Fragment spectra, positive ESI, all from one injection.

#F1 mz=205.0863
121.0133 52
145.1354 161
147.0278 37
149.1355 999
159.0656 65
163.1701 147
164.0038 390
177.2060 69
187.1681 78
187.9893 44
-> Best ion formula, uncertain: C12H13O3+. This scan alone may not settle the call. Much of the strong signal is not assigned to this ion. RT = 1850 s

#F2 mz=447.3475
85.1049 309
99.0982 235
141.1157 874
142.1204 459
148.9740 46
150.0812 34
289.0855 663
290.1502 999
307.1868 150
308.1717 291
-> Best ion formula, uncertain: C28H47O4+. Much of the strong signal is not assigned to this ion. RT = 1924 s

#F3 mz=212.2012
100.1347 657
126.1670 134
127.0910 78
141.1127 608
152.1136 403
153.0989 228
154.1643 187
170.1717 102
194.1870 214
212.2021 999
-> Best ion formula, uncertain: C13H26NO+. Much of the strong signal is not assigned to this ion. RT = 1911 s

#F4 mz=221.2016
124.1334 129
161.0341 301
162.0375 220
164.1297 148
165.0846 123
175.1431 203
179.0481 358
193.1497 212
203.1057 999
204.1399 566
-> No formula scored well. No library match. RT = 1884 s

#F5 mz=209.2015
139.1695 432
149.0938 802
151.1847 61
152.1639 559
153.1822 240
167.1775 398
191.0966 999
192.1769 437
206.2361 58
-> The ion is C13H25N2+. This scan alone may not settle the call. RT = 1839 s

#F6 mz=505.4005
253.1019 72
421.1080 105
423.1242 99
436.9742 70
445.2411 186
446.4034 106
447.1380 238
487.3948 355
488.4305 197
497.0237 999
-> Best ion formula, uncertain: C30H53N2O4+. RT = 1865 s

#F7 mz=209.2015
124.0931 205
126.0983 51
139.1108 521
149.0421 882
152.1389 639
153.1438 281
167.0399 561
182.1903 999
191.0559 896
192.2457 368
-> Best ion formula, uncertain: C13H25N2+. This scan alone may not settle the call. RT = 1882 s

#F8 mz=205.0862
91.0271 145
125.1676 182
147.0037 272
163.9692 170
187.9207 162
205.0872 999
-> Best ion formula, uncertain: C12H13O3+. This scan alone may not settle the call. RT = 1926 s

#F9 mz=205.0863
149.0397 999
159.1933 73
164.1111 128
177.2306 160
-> Best ion formula, uncertain: C12H13O3+. This scan alone may not settle the call. RT = 1861 s

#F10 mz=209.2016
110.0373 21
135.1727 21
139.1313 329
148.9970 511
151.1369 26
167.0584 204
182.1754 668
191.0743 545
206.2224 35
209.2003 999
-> The ion is C13H25N2+. This scan alone may not settle the call. RT = 1850 s

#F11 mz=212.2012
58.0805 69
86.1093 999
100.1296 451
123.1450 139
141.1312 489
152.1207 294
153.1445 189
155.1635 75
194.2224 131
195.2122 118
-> Best ion formula, uncertain: C13H26NO+. RT = 1856 s

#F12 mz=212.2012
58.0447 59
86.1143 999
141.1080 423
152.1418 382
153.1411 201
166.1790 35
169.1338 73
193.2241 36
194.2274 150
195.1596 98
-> Best ion formula, uncertain: C13H26NO+. This scan alone may not settle the call. Much of the strong signal is not assigned to this ion. RT = 1900 s

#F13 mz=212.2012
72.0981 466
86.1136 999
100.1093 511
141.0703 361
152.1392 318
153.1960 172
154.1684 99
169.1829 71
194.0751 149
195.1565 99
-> Best ion formula, uncertain: C13H26NO+. Much of the strong signal is not assigned to this ion. RT = 1878 s

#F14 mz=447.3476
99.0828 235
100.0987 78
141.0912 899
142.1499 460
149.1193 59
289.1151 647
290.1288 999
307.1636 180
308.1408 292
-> Best ion formula, uncertain: C28H47O4+. Much of the strong signal is not assigned to this ion. RT = 1859 s

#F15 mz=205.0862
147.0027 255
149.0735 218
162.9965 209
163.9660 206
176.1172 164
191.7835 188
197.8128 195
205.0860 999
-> The ion is C12H13O3+. This scan alone may not settle the call. RT = 1894 s

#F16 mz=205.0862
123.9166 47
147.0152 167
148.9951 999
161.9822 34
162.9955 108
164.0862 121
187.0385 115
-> The ion is C12H13O3+. This scan alone may not settle the call. Much of the strong signal is not assigned to this ion. RT = 1905 s

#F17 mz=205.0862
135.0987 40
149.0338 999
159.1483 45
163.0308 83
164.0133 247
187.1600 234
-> The ion is C12H13O3+. This scan alone may not settle the call. Much of the strong signal is not assigned to this ion. RT = 1916 s

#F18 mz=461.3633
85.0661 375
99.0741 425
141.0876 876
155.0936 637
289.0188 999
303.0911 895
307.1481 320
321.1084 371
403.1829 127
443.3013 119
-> Best ion formula, uncertain: C29H49O4+. This ion alone may not settle the call. Much of the strong signal is not assigned to this ion. RT = 1928 s

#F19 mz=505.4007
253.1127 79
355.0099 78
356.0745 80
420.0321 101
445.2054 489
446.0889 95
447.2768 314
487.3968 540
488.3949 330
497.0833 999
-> Best ion formula, uncertain: C30H53N2O4+. RT = 1909 s

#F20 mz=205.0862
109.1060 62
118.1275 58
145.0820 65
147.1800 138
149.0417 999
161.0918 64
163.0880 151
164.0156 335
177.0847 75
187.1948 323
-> Best ion formula, uncertain: C12H13O3+. This scan alone may not settle the call. Much of the strong signal is not assigned to this ion. RT = 1883 s

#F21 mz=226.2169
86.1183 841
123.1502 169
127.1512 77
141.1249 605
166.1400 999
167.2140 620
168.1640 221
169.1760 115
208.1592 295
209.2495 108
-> Best ion formula, uncertain: C14H28NO+. This scan alone may not settle the call. Much of the strong signal is not assigned to this ion. RT = 1833 s

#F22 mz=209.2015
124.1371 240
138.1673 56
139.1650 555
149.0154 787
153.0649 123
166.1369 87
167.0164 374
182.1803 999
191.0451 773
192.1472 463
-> Best ion formula, uncertain: C13H25N2+. This scan alone may not settle the call. RT = 1872 s

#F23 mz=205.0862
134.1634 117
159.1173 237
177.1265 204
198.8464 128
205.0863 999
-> The ion is C12H13O3+. This scan alone may not settle the call. RT = 1905 s

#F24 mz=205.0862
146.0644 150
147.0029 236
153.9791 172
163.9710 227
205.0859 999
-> Best ion formula, uncertain: C12H13O3+. RT = 1915 s

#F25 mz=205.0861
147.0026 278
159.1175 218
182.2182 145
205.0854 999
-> Best ion formula, uncertain: C12H13O3+. This scan alone may not settle the call. RT = 1872 s

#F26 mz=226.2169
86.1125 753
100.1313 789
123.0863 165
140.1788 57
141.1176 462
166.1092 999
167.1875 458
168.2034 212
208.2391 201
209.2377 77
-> Best ion formula, uncertain: C14H28NO+. This scan alone may not settle the call. Much of the strong signal is not assigned to this ion. RT = 1855 s

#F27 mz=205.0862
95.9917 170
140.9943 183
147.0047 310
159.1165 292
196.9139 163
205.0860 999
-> Best ion formula, uncertain: C12H13O3+. This scan alone may not settle the call. RT = 1839 s

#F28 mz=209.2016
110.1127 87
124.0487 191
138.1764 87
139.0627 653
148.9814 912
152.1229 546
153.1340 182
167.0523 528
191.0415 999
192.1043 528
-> Best ion formula, uncertain: C13H25N2+. This scan alone may not settle the call. RT = 1904 s

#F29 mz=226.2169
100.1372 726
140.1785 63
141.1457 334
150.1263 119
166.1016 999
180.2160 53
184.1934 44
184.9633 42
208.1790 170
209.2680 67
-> Best ion formula, uncertain: C14H28NO+. This scan alone may not settle the call. Much of the strong signal is not assigned to this ion. RT = 1876 s

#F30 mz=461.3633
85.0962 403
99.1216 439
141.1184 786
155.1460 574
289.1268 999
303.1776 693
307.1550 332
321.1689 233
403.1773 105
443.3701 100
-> Best ion formula, uncertain: C29H49O4+. This ion alone may not settle the call. Much of the strong signal is not assigned to this ion. RT = 1896 s

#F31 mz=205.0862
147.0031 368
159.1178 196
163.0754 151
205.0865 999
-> Best ion formula, uncertain: C12H13O3+. This scan alone may not settle the call. RT = 1883 s

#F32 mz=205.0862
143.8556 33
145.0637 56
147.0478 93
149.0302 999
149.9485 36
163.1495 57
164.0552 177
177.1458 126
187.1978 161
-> Best ion formula, uncertain: C12H13O3+. This scan alone may not settle the call. Much of the strong signal is not assigned to this ion. RT = 1927 s

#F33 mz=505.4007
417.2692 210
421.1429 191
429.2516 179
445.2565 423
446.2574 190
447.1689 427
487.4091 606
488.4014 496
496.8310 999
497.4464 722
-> Best ion formula, uncertain: C30H53N2O4+. This scan alone may not settle the call. RT = 1854 s

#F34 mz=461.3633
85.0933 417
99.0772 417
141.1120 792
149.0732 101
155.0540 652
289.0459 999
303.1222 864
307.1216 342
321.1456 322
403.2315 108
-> Best ion formula, uncertain: C29H49O4+. This ion alone may not settle the call. Much of the strong signal is not assigned to this ion. RT = 1841 s

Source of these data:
Instrument: LTQ Velos ETD
Method: lipidomics LC-MS/MS positive mode
Run type: pooled QC
Study: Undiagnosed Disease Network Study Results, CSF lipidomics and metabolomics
